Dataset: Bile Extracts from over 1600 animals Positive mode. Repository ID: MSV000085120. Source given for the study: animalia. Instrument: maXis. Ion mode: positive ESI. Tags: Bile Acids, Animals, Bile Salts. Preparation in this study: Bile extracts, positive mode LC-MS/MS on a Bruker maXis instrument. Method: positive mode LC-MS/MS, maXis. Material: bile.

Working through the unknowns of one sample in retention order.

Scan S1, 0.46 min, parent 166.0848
- above 25% of base peak: 103.0552 [C8H7+ (CH5NO2 lost)] / 120.0809 [C8H10N+ (CH2O2 lost)]
- 5-25%: 104.0586 / 110.0624 / 121.0840 / 126.0329 / 130.9780 / 139.1192 / 149.0495
Annotation: Ion C9H12NO2+, likely [M+H]+ of C9H11NO2; structure open. A better scan would help confirm this. Confidence 0.81.
Structure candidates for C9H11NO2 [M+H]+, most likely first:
- Phenylalanine, NC(Cc1ccccc1)C(=O)O 26%
- Atrolactamide, CC(O)(C(N)=O)c1ccccc1 3%
- other 71%

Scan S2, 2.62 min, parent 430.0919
- above 25% of base peak: 108.0441 [C6H6NO+] / 156.0092 / 254.0580 [C10H12N3O3S+ (piece *N(c1cc(C)on1)S(=O)(=O)c1ccc(N)cc1)]
- 5-25%: 99.0519 / 111.0576 / 140.0169 [C6H6NOS+] / 141.0161 / 141.0668 [C6H9N2O2+] / 147.0784 / 157.0096 / 160.0895 [C6H14N3S+] / 174.0189 / 177.0656 [C9H9N2O2+] / 188.0824 [C10H10N3O+] / 190.0983 [C10H12N3O+] / 194.0397 / 255.0555
- below 5%: 257.0840
Annotation: Likely Cc1cc(N(C2OC(C(=O)O)C(O)C(O)C2O)S(=O)(=O)c2ccc(N)cc2)no1 (C16H19N3O9S, [M+H]+). Confidence 0.70.
Structure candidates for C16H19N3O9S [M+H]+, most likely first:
- Cc1cc(N(C2OC(C(=O)O)C(O)C(O)C2O)S(=O)(=O)c2ccc(N)cc2)no1 70%
- Cc1cc(N(C(=O)C2OC(O)C(O)C(O)C2O)S(=O)(=O)c2ccc(N)cc2)no1 4%
- other 26%

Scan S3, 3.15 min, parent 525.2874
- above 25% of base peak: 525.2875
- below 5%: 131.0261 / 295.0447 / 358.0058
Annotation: Best ion formula, uncertain: C22H46NaO12+. This ion alone may not settle the call.

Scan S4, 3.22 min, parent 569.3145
- above 25% of base peak: 165.0529 / 169.0254 / 181.1427 / 223.0603 [C11H11O5+] / 247.0284 [C5H11O11+] / 296.1141 / 350.1423 / 355.0903 / 391.1784 [C14H31O12+] / 456.9936 / 458.8669 / 517.6873
Annotation: Likely dodecaethylene glycol, OCCOCCOCCOCCOCCOCCOCCOCCOCCOCCOCCOCCO (C24H50O13, [M+Na]+). This ion alone may not settle the call. Confidence 0.76.

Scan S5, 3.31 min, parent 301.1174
- above 25% of base peak: 213.1024 [C13H13N2O+ (C3H4O3 lost)] / 226.0726 / 240.0902 / 241.0946 [C14H13N2O2+ (C2H4O2 lost)] / 256.0981 [C15H14NO3+ (CH3NO lost)]
- 5-25%: 162.0526 / 197.0777 / 198.0800 / 200.1070 [C13H14NO+] / 212.0940 / 214.1018 / 225.0689 / 227.0830 [C13H11N2O2+ (C3H6O2 lost)] / 227.1134 / 228.1000 [C14H14NO2+ (C2H3NO2 lost)] / 229.0993 / 242.1016 / 255.1105 [C15H15N2O2+ (CH2O2 lost)]
Annotation: Ion C16H17N2O4+, likely [M+H]+ of C16H16N2O4; structure open. Confidence 0.74.

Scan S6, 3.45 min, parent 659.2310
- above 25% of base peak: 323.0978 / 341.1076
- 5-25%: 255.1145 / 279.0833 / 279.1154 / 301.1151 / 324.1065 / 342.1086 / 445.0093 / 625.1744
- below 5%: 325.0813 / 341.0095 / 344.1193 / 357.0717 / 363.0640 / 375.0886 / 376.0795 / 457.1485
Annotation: Best ion formula, uncertain: C32H36N4NaO10+. Confidence 0.54.

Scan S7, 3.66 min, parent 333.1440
- above 25% of base peak: 227.1165 [C14H15N2O+] / 255.1122 [C15H15N2O2+ (C2H6O3 lost)]
- 5-25%: 198.0810 / 199.1237 [C13H15N2+] / 210.0847 / 212.0969 / 225.0657 / 228.0770 / 238.0837 / 239.0879 / 240.0924 / 241.0940 / 242.1065 / 253.0939 / 256.1130 / 273.1255 [C15H17N2O3+ (C2H4O2 lost)] / 301.1140 / 331.2142
Annotation: Ion C17H21N2O5+, likely [M+H]+ of C17H20N2O5; structure open. Confidence 0.85.

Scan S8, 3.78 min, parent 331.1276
- above 25% of base peak: 222.0971 / 224.0974 / 225.1014 [C14H13N2O+] / 239.1155 / 251.1184 [C16H15N2O+ (CH4O4 lost)] / 252.0870 [C12H14NO5+ (C5H5N lost)] / 267.1129 [C16H15N2O2+ (CH2O2 + H2O lost)] / 295.1104
- 5-25%: 194.1041 / 221.1074 [C15H13N2+] / 226.0867 [C14H12NO2+] / 226.1101 / 227.1171 [C14H15N2O+] / 238.1065 [C12H16NO4+ (C5H3NO lost)] / 250.0902 / 255.1050 / 268.1123 / 285.1237 [C16H17N2O3+ (CH2O2 lost)]
Annotation: Best ion formula, uncertain: C17H19N2O5+. Confidence 0.56.

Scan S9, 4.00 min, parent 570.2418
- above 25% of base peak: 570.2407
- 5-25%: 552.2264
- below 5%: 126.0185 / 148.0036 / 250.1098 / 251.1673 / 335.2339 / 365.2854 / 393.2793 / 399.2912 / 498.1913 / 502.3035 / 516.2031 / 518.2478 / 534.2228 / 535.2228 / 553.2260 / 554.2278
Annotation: Mass differences fit 2 H2O to 534.2228. Small ions: 126.0185 C5H4NO3+.

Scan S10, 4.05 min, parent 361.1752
- above 25% of base peak: 255.1115 [C15H15N2O2+]
- 5-25%: 210.0916 [C14H12NO+] / 227.0823 [C13H11N2O2+] / 227.1184 [C14H15N2O+] / 240.0890 / 241.0939 / 256.1149 / 283.1008 / 301.1142
- below 5%: 212.1002 / 213.1000 / 228.1212 / 239.0814 / 242.0984 / 257.1216 / 266.0871 / 268.0849 / 273.1238
Annotation: Ion C19H25N2O5+, likely [M+H]+ of C19H24N2O5; structure open. A better scan would help confirm this. Confidence 0.86.

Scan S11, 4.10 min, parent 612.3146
- above 25% of base peak: 148.0029 / 415.2536 / 487.3021 / 558.2796 / 576.3071 / 592.2924
- 5-25%: 433.2673 / 467.2738 / 469.2702 / 485.2895 / 540.2712 / 559.2715 / 574.2832 / 576.2761 / 588.2537 / 592.2644 / 594.3010 [C29H49NNaO8S+ (H2O lost)] / 610.2713
Annotation: Best ion formula, uncertain: C29H51NNaO9S+. This ion alone may not settle the call. Confidence 0.72.

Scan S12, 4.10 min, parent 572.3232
- above 25% of base peak: 209.1349 [C13H21S+] / 248.0969 [C10H18NO4S+] / 250.1062 [C13H16NO4+] / 251.1791 [C19H23+] / 267.1776 / 375.2743 / 570.2355
- 5-25%: 126.0214 [C2H8NO3S+] / 183.1160 [C14H15+] / 185.1292 / 211.1502 [C13H23S+] / 249.1655 / 364.2727 / 381.2757 [C26H37O2+] / 409.2684 / 500.2839 [C29H42NO4S+ (H8O4 lost)] / 502.2813 [C25H44NO7S+ (C4H6O lost)] / 552.2322
Annotation: Composition C29H50NO8S+; not identified further. A better scan would help confirm this. Confidence 0.98.

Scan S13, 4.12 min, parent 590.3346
- above 25% of base peak: 126.0221 [C2H8NO3S+] / 145.1011 [C11H13+] / 197.1334 [C15H17+] / 209.1308 [C16H17+] / 249.1674 / 250.1105 [C10H20NO4S+] / 251.1780 [C19H23+] / 265.1505 / 267.1773 / 269.1909 / 375.2604 / 391.2640 / 393.2773 [C27H37O2+] / 500.2830 / 502.2806 [C25H44NO7S+ (C4H8O2 lost)] / 518.2897 / 534.2816 / 536.3033 [C29H46NO6S+ (3 H2O lost)]
Annotation: Ion C29H52NO9S+, likely [M+H]+ of C29H51NO9S; structure open. Class: Steroids and steroid derivatives. A better scan would help confirm this. Confidence 0.92.

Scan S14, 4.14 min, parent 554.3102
- above 25% of base peak: 126.0191 [C5H4NO3+] / 148.0002 / 209.1335 / 211.1465 [C16H19+] / 250.1108 [C10H20NO4S+] / 251.1785 [C19H23+] / 252.1877 / 253.1943 [C19H25+] / 267.1726 [C19H23O+] / 269.1879 [C19H25O+] / 375.2679 / 377.2825 [C27H37O+] / 393.2788 / 411.2388 / 429.2553 / 500.2618 / 502.2879 / 518.2903 [C29H44NO5S+ (2 H2O lost)]
Annotation: Best ion formula, uncertain: C29H48NO7S+. A better scan would help confirm this. Confidence 0.74.

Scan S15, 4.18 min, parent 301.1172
- above 25% of base peak: 212.0970 / 213.1012 [C13H13N2O+ (C3H4O3 lost)] / 226.0733 / 227.1174 [C14H15N2O+ (C2H2O3 lost)] / 240.0850 / 241.0979 [C14H13N2O2+ (C2H4O2 lost)] / 255.1122 [C15H15N2O2+ (CH2O2 lost)]
- 5-25%: 182.0950 [C13H12N+] / 197.0731 / 198.0800 / 210.0951 / 211.0937 / 213.0615 / 225.0638 [C13H9N2O2+ (C3H8O2 lost)] / 227.0783 / 228.1060 / 229.0949 [C13H13N2O2+ (C3H4O2 lost)] / 242.0997
Annotation: Ion C16H17N2O4+, likely [M+H]+ of C16H16N2O4; structure open. Confidence 0.76.

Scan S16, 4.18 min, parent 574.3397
- above 25% of base peak: 126.0212 [C2H8NO3S+] / 195.1174 [C15H15+] / 209.1316 [C16H17+] / 211.1472 [C16H19+] / 225.1615 [C17H21+] / 249.1609 / 250.1084 / 251.1793 [C19H23+] / 252.1836 / 253.1917 / 269.1851 / 375.2672 [C27H35O+] / 377.2832 / 393.2784 / 500.2823 / 502.2987 [C29H44NO4S+ (H8O4 lost)] / 518.2914 / 536.2966
Annotation: Ion C29H52NO8S+, likely [M+H]+ of C29H51NO8S; structure open. Class: Steroids and steroid derivatives. Confidence 0.85.

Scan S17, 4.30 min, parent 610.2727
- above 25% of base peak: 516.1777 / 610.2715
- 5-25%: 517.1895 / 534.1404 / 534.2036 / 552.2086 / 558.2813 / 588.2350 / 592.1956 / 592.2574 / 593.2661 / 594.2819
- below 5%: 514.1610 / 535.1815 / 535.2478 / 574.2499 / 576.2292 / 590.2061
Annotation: Mass differences fit 2 H2O to 574.2499.

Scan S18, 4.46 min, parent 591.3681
- above 25% of base peak: 209.1346 [C13H21S+] / 211.1477 [C16H19+] / 377.2833 / 502.2971 [C29H44NO4S+ (H11NO4 lost)] / 503.3056 / 520.3071 [C29H46NO5S+ (H9NO3 lost)]
- 5-25%: 126.0191 [C5H4NO3+] / 171.1134 [C8H15N2O2+] / 250.1056 [C13H16NO4+] / 251.1774 / 253.1914 [C14H25N2O2+] / 267.2105 [C20H27+] / 279.2059 [C16H27N2O2+] / 349.2848 / 395.2956 / 420.2218 / 521.3056 [C28H45N2O5S+ (CH10O3 lost)] / 576.2711
Annotation: Tentatively CC(CCC(O)C(C)C(=O)NCCS(=O)(=O)O)C1CCC2C3C(O)CC4CC(O)CCC4(C)C3CC(O)C12C or a related isomer (C29H51NO8S, [M+NH4]+). Class: Steroids and steroid derivatives. Confidence 0.67.

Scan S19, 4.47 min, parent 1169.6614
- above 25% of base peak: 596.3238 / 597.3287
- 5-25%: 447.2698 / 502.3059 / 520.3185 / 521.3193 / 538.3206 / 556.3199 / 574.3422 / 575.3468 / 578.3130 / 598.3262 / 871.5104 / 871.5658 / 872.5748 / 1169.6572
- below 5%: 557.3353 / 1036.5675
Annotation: Composition C58H102N2NaO16S2+; not identified further. This ion alone may not settle the call. Much of the strong signal is not assigned to this ion.

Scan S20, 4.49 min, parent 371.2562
- above 25% of base peak: 145.0994 [C11H13+] / 185.1321 [C14H17+] / 211.1453 / 253.1950 [C19H25+] / 353.2451 [C24H33O2+ (H2O lost)]
- 5-25%: 105.0693 [C8H9+] / 143.0848 [C11H11+] / 147.1180 [C11H15+] / 157.1024 [C12H13+] / 159.1166 [C12H15+] / 171.1142 / 183.1181 [C14H15+] / 197.1332 [C15H17+] / 243.1361 [C16H19O2+] / 252.1872 / 259.1611 / 354.2495 / 371.2542 [precursor]
Annotation: Ion C24H35O3+, likely [M+H-2H2O]+ of C24H38O5; structure open. Class: Steroids and steroid derivatives. Confidence 0.74.
Structure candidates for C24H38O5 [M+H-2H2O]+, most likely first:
- CC(C=CC(=O)O)C1CCC2C3C(O)CC4CC(O)CCC4(C)C3CC(O)C12C 22%
- CC1CCC(=O)OC2CC3C4C(O)CC5CC(O)CCC5(C)C4CC(O)C3(C)C12 4%
- other 74%

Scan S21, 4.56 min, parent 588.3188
- above 25% of base peak: 213.1658 [C13H25S+] / 251.1753 / 252.0549 [C8H14NO6S+] / 295.2414 [C22H31+] / 516.2746 [C29H42NO5S+ (H8O4 lost)] / 534.2814 / 535.2858 / 552.2960 [C29H46NO7S+ (2 H2O lost)]
- 5-25%: 126.0209 [C2H8NO3S+] / 199.1424 / 253.1917 / 280.0828 / 373.2468 / 391.2577 / 498.2613 / 500.2820 / 502.2983 / 520.3052
Annotation: Best ion formula, uncertain: C29H50NO9S+. Class: Steroids and steroid derivatives. Confidence 0.89.

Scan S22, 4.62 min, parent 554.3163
- above 25% of base peak: 126.0212 [C2H8NO3S+] / 139.0755 [C8H11O2+] / 159.1174 [C12H15+] / 211.1461 [C16H19+] / 213.1550 / 236.0564 / 250.1068 [C13H16NO4+] / 251.1786 [C19H23+] / 253.1946 [C19H25+] / 254.1935 [C15H28NS+] / 255.2075 / 264.0906 [C10H18NO5S+] / 319.2405 / 337.2518 [C24H33O+] / 375.2631 / 377.2808 [C27H37O+] / 502.3005 / 518.2982
Annotation: Best ion formula, uncertain: C29H48NO7S+. A better scan would help confirm this. Confidence 0.84.

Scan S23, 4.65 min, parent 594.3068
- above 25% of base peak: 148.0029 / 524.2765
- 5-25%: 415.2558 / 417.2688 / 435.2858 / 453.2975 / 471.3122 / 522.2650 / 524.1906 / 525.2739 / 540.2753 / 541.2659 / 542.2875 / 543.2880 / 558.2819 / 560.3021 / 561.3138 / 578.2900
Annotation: Best ion formula, uncertain: C29H49NNaO8S+. Confidence 0.83.

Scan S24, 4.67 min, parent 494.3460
- above 25% of base peak: 186.1134 [C9H16NO3+]
- 5-25%: 187.1120 [C13H15O+] / 209.1363 [C9H21O5+] / 213.1593 / 227.1405 [C16H19O+] / 241.1564 [C17H21O+] / 337.2466 / 440.3173 [C28H42NO3+ (3 H2O lost)]
- below 5%: 104.0690 [C4H10NO2+] / 143.0894 / 145.1011 / 159.1133 / 213.0937 / 227.1781 [C17H23+] / 231.1105 / 295.2393 / 338.2580 / 406.1708
Annotation: Tentatively CCOC(=O)CNC(=O)CCC(C)C1CCC2C3C(O)CC4CC(O)CCC4(C)C3CC(O)C12C or a related isomer (C28H47NO6, [M+H]+). Class: Steroids and steroid derivatives. A better scan would help confirm this. Confidence 0.51.
Structure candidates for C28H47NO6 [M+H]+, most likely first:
- CCOC(=O)CNC(=O)CCC(C)C1CCC2C3C(O)CC4CC(O)CCC4(C)C3CC(O)C12C 28%
- other 72%

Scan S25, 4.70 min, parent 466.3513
- above 25% of base peak: 142.1222 / 145.0997 [C11H13+] / 159.1144 / 169.0999 [C13H13+] / 171.1194 / 183.1170 [C14H15+] / 197.1319 [C15H17+] / 209.1311 [C16H17+] / 211.1476 [C16H19+] / 223.1494 [C17H19+] / 225.1647 [C17H21+] / 251.1791 [C19H23+] / 253.1907 / 295.2054 / 377.2867 [C27H37O+ (H11NO4 lost)] / 394.3082 [C27H40NO+ (H8O4 lost)] / 395.2913 [C27H39O2+ (H9NO3 lost)] / 412.3177
Annotation: Best ion formula, uncertain: C27H48NO5+. Confidence 0.52.
